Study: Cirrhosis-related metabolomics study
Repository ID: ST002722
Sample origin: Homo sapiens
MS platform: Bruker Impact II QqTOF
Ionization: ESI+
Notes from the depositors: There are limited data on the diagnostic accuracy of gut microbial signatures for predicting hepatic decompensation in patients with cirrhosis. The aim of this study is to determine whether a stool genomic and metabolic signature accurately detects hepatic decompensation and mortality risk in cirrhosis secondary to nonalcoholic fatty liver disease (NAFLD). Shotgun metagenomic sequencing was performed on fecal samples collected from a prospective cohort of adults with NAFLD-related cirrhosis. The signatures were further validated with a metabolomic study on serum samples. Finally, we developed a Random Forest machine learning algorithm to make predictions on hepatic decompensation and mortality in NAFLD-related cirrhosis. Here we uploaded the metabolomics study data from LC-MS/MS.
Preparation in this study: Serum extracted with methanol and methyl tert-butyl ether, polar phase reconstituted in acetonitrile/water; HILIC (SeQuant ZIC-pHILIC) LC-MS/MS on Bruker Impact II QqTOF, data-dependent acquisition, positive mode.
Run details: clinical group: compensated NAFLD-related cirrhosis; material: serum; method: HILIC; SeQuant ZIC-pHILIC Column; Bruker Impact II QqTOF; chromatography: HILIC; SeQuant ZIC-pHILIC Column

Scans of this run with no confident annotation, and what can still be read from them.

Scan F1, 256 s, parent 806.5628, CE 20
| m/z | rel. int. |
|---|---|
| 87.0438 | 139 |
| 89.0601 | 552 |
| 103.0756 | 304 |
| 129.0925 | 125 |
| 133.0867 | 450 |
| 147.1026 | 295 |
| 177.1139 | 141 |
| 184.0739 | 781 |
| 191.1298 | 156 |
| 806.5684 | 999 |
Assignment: By mass alone: 89.0601 C4H9O2+, 87.0438 C4H7O2+. Possible markers: 89.0601 (polyethylene glycol unit). No formula scored well. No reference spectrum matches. The spectrum may be mixed.

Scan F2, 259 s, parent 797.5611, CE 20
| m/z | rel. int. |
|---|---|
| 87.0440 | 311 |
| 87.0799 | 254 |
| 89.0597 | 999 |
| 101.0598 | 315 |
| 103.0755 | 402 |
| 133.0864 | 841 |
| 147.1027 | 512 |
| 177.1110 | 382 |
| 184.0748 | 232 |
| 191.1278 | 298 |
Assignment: By mass alone: 89.0597 C4H9O2+, 87.0440 C4H7O2+. Possible markers: 89.0597 (polyethylene glycol unit). No formula scored well. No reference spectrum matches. The spectrum may be mixed.

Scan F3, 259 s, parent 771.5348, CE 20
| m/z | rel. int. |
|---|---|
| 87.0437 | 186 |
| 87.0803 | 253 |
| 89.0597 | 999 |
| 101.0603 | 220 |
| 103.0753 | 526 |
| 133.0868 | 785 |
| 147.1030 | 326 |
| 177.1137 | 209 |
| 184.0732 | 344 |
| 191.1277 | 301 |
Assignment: By mass alone: 89.0597 C4H9O2+, 87.0437 C4H7O2+. Possible markers: 89.0597 (polyethylene glycol unit). No formula scored well. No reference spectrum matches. The spectrum may be mixed.
